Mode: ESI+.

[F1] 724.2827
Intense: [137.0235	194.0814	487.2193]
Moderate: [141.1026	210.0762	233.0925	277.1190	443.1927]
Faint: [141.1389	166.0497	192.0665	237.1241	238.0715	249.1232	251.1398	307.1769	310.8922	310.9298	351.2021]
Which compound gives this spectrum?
Tentative composition C35H42N5O12+. (p = 0.59). RT 6.9 min.
Assigned peaks: 277.1190 C14H17N2O4+ | 249.1232 C13H17N2O3+ | 238.0715 C11H12NO5+ | 233.0925 C12H13N2O3+ | 210.0762 C10H12NO4+ | 194.0814 C10H12NO3+ | 192.0665 C10H10NO3+ | 141.1026 C7H13N2O+ | 137.0235 C7H5O3+

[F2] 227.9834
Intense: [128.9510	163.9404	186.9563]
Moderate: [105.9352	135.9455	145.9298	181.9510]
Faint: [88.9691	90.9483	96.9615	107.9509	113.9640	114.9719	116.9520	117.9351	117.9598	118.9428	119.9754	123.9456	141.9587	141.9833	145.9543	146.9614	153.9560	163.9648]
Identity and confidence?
Reads as inorganic or metal-containing ion. (p = 0.80). RT 10.4 min.

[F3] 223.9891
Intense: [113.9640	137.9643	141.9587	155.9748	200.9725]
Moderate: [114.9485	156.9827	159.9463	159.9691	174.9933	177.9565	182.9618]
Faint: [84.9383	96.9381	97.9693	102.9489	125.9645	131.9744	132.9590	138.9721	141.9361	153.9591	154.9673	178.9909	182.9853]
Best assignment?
Reads as inorganic or metal-containing ion. (p = 0.80). RT 10.3 min.

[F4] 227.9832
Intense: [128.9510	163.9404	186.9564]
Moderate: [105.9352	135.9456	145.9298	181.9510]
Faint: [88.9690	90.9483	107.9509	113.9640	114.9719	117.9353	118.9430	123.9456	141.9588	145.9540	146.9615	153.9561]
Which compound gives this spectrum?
Reads as inorganic or metal-containing ion. (p = 0.80). RT 5.4 min.

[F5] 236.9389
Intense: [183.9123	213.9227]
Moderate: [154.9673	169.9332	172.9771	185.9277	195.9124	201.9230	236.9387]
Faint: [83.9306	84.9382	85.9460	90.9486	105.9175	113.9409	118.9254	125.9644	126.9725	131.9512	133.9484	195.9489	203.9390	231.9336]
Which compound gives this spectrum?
Reads as inorganic or metal-containing ion. (p = 0.80). RT 5.3 min.

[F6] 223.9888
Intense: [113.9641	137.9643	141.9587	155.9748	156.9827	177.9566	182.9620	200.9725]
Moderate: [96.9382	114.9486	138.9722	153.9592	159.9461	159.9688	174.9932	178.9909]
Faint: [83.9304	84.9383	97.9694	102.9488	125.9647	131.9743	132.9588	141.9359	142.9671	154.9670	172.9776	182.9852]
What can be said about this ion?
Reads as inorganic or metal-containing ion. (p = 0.80). RT 9.9 min.

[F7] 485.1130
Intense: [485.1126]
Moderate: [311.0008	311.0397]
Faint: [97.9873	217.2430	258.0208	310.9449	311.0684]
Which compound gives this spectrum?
Tentative composition C23H21F3N2NaO3S+. This ion alone may not settle the call. (p = 0.72). RT 8.3 min.

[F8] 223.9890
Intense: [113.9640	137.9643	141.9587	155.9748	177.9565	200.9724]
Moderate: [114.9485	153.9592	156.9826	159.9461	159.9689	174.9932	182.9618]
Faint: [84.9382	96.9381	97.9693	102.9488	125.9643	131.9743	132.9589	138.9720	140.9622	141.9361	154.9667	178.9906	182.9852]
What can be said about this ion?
Reads as inorganic or metal-containing ion. (p = 0.80). RT 10.2 min.

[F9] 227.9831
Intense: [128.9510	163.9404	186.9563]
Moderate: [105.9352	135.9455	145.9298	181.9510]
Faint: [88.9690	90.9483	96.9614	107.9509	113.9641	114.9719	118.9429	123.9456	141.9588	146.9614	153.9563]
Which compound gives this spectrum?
Reads as inorganic or metal-containing ion. (p = 0.80). RT 5.0 min.

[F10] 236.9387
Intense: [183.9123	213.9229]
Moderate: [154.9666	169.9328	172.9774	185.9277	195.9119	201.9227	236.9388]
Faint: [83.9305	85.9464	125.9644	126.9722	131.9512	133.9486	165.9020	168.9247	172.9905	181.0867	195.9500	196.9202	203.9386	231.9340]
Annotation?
Reads as inorganic or metal-containing ion. (p = 0.80). RT 5.1 min.

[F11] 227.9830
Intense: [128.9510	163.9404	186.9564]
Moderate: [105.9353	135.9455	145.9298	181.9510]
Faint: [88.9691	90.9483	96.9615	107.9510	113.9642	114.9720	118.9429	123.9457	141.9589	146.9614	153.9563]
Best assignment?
Reads as inorganic or metal-containing ion. (p = 0.80). RT 5.1 min.

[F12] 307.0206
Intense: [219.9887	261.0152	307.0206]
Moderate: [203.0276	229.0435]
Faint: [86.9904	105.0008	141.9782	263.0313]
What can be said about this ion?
Tentatively O=C(O)C1CSC(c2csc(-c3ccccc3O)n2)=N1 (C13H10N2O3S2, [M+H]+). Likely class: Carboxylic acids and derivatives. (p = 0.55). RT 7.1 min.
Candidates for C13H10N2O3S2 [M+H]+, with the chance of each: O=C(O)C1CSC(c2csc(-c3ccccc3O)n2)=N1: 55% | C=COc1ccc2nc(C3=NC(C(=O)O)CS3)sc2c1: 6% | O=C(O)C1CSC(C=Cc2nc3ccc(O)cc3s2)=N1: 3% | not listed: 36%
Assigned peaks: 307.0206 C13H11N2O3S2+ (precursor) | 263.0313 C12H11N2OS2+ | 261.0152 C12H9N2OS2+ | 229.0435 C12H9N2OS+ | 219.9887 C10H6NOS2+ | 203.0276 C10H7N2OS+ | 141.9782 C5H4NS2+

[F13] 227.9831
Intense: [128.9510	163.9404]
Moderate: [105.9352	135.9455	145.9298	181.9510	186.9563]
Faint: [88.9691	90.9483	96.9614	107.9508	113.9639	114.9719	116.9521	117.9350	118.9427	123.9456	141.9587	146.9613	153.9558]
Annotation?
Reads as inorganic or metal-containing ion. (p = 0.80). RT 5.5 min.

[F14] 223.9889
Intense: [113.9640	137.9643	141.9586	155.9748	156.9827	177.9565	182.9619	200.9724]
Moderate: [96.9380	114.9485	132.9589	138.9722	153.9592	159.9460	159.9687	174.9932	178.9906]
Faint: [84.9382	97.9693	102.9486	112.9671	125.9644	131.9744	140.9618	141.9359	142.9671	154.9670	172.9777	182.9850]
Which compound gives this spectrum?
Reads as inorganic or metal-containing ion. (p = 0.80). RT 10.1 min.

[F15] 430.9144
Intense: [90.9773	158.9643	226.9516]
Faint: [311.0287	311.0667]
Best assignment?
Reads as salt cluster ion (C6H6O12Na7+). (p = 0.84). RT 9.8 min.

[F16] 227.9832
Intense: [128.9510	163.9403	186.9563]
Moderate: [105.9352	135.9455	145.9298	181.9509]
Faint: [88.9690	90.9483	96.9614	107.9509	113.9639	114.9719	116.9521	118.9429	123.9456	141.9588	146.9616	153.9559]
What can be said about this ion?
Reads as inorganic or metal-containing ion. (p = 0.80). RT 5.3 min.

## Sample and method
MS platform: Q Exactive
Treatment: no iron added
Run type: standard
Material: siderophore standard mixture
Ph: 2
Title: Iron titration into siderophore standards - negative ionization
Keywords: siderophore, negative ionization mode, iron-binding, metal-binding
Repository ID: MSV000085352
